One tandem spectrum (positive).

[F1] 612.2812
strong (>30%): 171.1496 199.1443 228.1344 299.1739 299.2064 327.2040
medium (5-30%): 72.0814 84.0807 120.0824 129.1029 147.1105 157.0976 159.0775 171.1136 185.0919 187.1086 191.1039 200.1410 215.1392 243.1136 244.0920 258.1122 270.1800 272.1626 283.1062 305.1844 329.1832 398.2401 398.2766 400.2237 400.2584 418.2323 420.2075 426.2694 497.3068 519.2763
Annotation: Fragments with one fitting formula: 171.1496 C9H19N2O+, 84.0807 C5H10N+. RT 2.6 min.

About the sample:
Species: Mus musculus
Mass spectrometer: impact
Method: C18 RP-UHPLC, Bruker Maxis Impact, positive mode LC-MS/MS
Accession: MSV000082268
